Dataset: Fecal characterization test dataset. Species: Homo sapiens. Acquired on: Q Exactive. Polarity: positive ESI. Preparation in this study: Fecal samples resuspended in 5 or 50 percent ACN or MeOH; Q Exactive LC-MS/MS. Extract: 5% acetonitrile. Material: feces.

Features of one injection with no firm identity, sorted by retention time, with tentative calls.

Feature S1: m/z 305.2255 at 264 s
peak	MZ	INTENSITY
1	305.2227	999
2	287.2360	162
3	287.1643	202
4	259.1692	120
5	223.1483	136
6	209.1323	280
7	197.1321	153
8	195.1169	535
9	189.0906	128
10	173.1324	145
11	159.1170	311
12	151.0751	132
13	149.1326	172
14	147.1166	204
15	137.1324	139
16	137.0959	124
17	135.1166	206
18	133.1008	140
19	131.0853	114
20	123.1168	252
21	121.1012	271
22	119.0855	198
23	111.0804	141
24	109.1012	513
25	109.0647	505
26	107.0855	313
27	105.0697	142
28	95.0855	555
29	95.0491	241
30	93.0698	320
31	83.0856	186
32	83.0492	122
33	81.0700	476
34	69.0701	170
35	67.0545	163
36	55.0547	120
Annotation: Tentative formulas, best first: C23H29+ (score 0.48, explains 85%). Fragments with one fitting formula: 173.1324 C13H17+, 159.1170 C12H15+, 149.1326 C11H17+, 147.1166 C11H15+, 137.1324 C10H17+, 135.1166 C10H15+, 133.1008 C10H13+, 131.0853 C10H11+, 123.1168 C9H15+, 121.1012 C9H13+, 119.0855 C9H11+, 109.1012 C8H13+, 107.0855 C8H11+, 105.0697 C8H9+, 95.0855 C7H11+, 95.0491 C6H7O+, 93.0698 C7H9+, 83.0856 C6H11+, 83.0492 C5H7O+, 81.0700 C6H9+, 69.0701 C5H9+, 67.0545 C5H7+, 55.0547 C4H7+.

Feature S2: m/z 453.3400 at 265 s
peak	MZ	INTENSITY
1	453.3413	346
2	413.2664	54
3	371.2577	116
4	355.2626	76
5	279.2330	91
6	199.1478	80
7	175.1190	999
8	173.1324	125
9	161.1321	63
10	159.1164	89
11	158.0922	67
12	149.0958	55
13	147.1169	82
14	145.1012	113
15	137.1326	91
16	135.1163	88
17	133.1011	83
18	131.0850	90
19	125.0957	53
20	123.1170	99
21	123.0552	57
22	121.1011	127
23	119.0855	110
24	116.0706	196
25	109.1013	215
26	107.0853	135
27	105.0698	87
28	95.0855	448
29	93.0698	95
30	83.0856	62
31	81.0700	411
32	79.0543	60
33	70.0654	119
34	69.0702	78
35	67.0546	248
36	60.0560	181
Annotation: Fragments with one fitting formula: 173.1324 C13H17+, 161.1321 C12H17+, 159.1164 C12H15+, 158.0922 C6H12N3O2+, 149.0958 C10H13O+, 147.1169 C11H15+, 145.1012 C11H13+, 137.1326 C10H17+, 135.1163 C10H15+, 133.1011 C10H13+, 131.0850 C10H11+, 125.0957 C8H13O+, 123.1170 C9H15+, 123.0552 C6H7N2O+, 121.1011 C9H13+, 119.0855 C9H11+, 116.0706 C5H10NO2+, 109.1013 C8H13+, 107.0853 C8H11+, 105.0698 C8H9+, 95.0855 C7H11+, 93.0698 C7H9+, 83.0856 C6H11+, 81.0700 C6H9+, 79.0543 C6H7+, 70.0654 C4H8N+, 69.0702 C5H9+, 67.0546 C5H7+.

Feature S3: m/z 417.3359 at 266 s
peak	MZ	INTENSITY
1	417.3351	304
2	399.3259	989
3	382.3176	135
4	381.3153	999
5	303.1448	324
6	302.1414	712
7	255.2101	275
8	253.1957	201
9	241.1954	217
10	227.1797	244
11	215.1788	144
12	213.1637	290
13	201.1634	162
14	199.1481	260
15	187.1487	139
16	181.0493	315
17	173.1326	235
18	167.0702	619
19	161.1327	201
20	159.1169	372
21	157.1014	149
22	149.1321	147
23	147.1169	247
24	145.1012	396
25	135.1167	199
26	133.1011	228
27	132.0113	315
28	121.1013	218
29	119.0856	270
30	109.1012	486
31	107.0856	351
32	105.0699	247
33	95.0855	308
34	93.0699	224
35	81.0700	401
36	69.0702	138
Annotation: Tentatively 5beta-Bufol, CC(CCCC(C)(O)CO)C1CCC2C3C(O)CC4CC(O)CCC4(C)C3CC(O)C12C or a related isomer (C27H48O5, [M+H-2H2O]+). Class: Steroids and steroid derivatives.
Peak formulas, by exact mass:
  417.3351 = precursor
  399.3259 = C27H43O2+ (loss of H2O)
  381.3153 = C27H41O+ (loss of 2 H2O)
  255.2101 = C19H27+ (loss of C8H18O3)
  241.1954 = C18H25+ (loss of C9H20O3)
  227.1797 = C17H23+ (loss of C10H22O3)
  215.1788 = C16H23+
  213.1637 = C16H21+
  201.1634 = C15H21+
  199.1481 = C15H19+
  187.1487 = C14H19+
  173.1326 = C13H17+
  167.0702 = C9H11O3+
  161.1327 = C12H17+
  159.1169 = C12H15+
  157.1014 = C12H13+
  149.1321 = C11H17+
  147.1169 = C11H15+
  145.1012 = C11H13+
  135.1167 = C10H15+
  133.1011 = C10H13+
  121.1013 = C9H13+
  119.0856 = C9H11+
  109.1012 = C8H13+
  107.0856 = C8H11+
  105.0699 = C8H9+
  95.0855 = C7H11+
  93.0699 = C7H9+
  81.0700 = C6H9+
  69.0702 = C5H9+

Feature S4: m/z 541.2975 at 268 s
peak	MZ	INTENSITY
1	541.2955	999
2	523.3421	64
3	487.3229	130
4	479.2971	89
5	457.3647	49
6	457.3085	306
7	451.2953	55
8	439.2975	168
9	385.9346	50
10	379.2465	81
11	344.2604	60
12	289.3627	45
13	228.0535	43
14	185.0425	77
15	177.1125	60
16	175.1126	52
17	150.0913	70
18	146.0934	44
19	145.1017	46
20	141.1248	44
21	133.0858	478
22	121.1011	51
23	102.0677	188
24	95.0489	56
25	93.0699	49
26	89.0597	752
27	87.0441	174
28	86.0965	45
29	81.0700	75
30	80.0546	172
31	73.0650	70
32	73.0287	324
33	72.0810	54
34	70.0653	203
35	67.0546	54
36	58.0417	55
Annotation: Losses from the precursor: C6H10O5 to 379.2465. Fragments with one fitting formula: 150.0913 C9H12NO+, 133.0858 C6H13O3+, 121.1011 C9H13+, 95.0489 C6H7O+, 93.0699 C7H9+, 89.0597 C4H9O2+, 87.0441 C4H7O2+, 86.0965 C5H12N+, 81.0700 C6H9+, 73.0650 C4H9O+, 73.0287 C3H5O2+, 72.0810 C4H10N+, 70.0653 C4H8N+, 67.0546 C5H7+.

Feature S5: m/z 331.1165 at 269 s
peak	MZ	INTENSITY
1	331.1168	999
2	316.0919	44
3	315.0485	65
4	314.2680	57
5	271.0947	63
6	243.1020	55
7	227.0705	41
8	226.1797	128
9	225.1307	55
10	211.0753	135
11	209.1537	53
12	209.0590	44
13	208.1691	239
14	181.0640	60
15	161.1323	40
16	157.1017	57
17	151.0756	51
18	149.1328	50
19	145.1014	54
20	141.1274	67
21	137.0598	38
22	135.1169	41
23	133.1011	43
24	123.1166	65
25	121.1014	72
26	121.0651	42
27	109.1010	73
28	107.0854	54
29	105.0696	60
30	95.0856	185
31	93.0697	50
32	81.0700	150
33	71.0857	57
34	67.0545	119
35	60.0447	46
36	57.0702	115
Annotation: Losses from the precursor: C2H4O2 to 271.0947. Fragments with one fitting formula: 161.1323 C12H17+, 157.1017 C12H13+, 151.0756 C9H11O2+, 149.1328 C11H17+, 145.1014 C11H13+, 141.1274 C9H17O+, 137.0598 C8H9O2+, 135.1169 C10H15+, 133.1011 C10H13+, 123.1166 C9H15+, 121.1014 C9H13+, 121.0651 C8H9O+, 109.1010 C8H13+, 107.0854 C8H11+, 105.0696 C8H9+, 95.0856 C7H11+, 93.0697 C7H9+, 81.0700 C6H9+, 71.0857 C5H11+, 67.0545 C5H7+, 60.0447 C2H6NO+, 57.0702 C4H9+.

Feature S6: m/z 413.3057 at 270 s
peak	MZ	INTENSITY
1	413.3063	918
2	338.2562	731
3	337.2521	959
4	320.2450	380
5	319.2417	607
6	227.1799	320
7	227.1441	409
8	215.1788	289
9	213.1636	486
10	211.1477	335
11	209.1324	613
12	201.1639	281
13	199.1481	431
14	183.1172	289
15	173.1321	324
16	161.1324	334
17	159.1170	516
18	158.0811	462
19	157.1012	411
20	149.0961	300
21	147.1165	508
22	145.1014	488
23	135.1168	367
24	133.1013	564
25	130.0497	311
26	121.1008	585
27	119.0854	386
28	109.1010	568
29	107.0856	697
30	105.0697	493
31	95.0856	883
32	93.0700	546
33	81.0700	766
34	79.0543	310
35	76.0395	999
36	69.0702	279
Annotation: Ion formula C27H41O3+; adduct and structure open. Class: Steroids and steroid derivatives. This scan alone may not settle the call.
Peak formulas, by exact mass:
  413.3063 = precursor
  337.2521 = C24H33O+ (loss of C3H8O2)
  319.2417 = C24H31+ (loss of C3H10O3)
  227.1799 = C17H23+ (loss of C10H18O3)
  215.1788 = C16H23+ (loss of C11H18O3)
  213.1636 = C16H21+
  211.1477 = C16H19+
  209.1324 = C16H17+
  201.1639 = C15H21+
  199.1481 = C15H19+
  183.1172 = C14H15+
  173.1321 = C13H17+
  161.1324 = C12H17+
  159.1170 = C12H15+
  157.1012 = C12H13+
  149.0961 = C10H13O+
  147.1165 = C11H15+
  145.1014 = C11H13+
  135.1168 = C10H15+
  133.1013 = C10H13+
  121.1008 = C9H13+
  119.0854 = C9H11+
  109.1010 = C8H13+
  107.0856 = C8H11+
  105.0697 = C8H9+
  95.0856 = C7H11+
  93.0700 = C7H9+
  81.0700 = C6H9+
  79.0543 = C6H7+
  69.0702 = C5H9+

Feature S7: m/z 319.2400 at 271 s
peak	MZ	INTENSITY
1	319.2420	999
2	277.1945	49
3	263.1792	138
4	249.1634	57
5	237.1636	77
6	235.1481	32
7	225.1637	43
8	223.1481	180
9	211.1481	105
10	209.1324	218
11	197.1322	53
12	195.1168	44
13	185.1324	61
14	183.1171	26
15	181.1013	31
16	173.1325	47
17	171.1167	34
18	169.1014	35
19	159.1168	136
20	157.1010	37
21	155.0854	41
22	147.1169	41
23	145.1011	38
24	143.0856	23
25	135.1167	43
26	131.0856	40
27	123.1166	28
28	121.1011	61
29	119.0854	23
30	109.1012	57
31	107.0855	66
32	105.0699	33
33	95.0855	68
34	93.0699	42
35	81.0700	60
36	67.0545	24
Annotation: Tentative composition C24H31+.
Peak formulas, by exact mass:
  319.2420 = precursor
  277.1945 = C21H25+ (loss of C3H6)
  263.1792 = C20H23+ (loss of C4H8)
  249.1634 = C19H21+ (loss of C5H10)
  237.1636 = C18H21+ (loss of C6H10)
  235.1481 = C18H19+ (loss of C6H12)
  225.1637 = C17H21+ (loss of C7H10)
  223.1481 = C17H19+ (loss of C7H12)
  211.1481 = C16H19+ (loss of C8H12)
  209.1324 = C16H17+ (loss of C8H14)
  197.1322 = C15H17+ (loss of C9H14)
  195.1168 = C15H15+ (loss of C9H16)
  185.1324 = C14H17+ (loss of C10H14)
  183.1171 = C14H15+ (loss of C10H16)
  181.1013 = C14H13+ (loss of C10H18)
  173.1325 = C13H17+ (loss of C11H14)
  171.1167 = C13H15+ (loss of C11H16)
  169.1014 = C13H13+ (loss of C11H18)
  159.1168 = C12H15+ (loss of C12H16)
  157.1010 = C12H13+ (loss of C12H18)
  155.0854 = C12H11+ (loss of C12H20)
  147.1169 = C11H15+ (loss of C13H16)
  145.1011 = C11H13+ (loss of C13H18)
  143.0856 = C11H11+ (loss of C13H20)
  135.1167 = C10H15+ (loss of C14H16)
  131.0856 = C10H11+ (loss of C14H20)
  123.1166 = C9H15+ (loss of C15H16)
  121.1011 = C9H13+ (loss of C15H18)
  119.0854 = C9H11+
  109.1012 = C8H13+
  107.0855 = C8H11+
  105.0699 = C8H9+
  95.0855 = C7H11+
  93.0699 = C7H9+
  81.0700 = C6H9+
  67.0545 = C5H7+

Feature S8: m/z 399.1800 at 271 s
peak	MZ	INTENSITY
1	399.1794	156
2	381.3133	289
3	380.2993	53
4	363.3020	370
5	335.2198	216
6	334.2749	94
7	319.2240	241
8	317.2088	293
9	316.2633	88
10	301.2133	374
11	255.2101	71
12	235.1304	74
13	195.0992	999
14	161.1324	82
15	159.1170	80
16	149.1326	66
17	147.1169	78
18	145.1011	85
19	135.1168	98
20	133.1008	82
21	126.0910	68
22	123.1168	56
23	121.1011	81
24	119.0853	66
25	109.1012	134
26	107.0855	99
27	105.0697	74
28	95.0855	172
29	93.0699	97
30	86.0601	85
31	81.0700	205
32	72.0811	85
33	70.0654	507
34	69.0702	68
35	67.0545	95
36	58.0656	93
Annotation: Losses from the precursor: SO3 to 319.2240. Fragments with one fitting formula: 161.1324 C12H17+, 159.1170 C12H15+, 149.1326 C11H17+, 147.1169 C11H15+, 145.1011 C11H13+, 135.1168 C10H15+, 133.1008 C10H13+, 126.0910 C7H12NO+, 123.1168 C9H15+, 121.1011 C9H13+, 119.0853 C9H11+, 109.1012 C8H13+, 107.0855 C8H11+, 105.0697 C8H9+, 95.0855 C7H11+, 93.0699 C7H9+, 86.0601 C4H8NO+, 81.0700 C6H9+, 72.0811 C4H10N+, 70.0654 C4H8N+, 69.0702 C5H9+, 67.0545 C5H7+, 58.0656 C3H8N+.
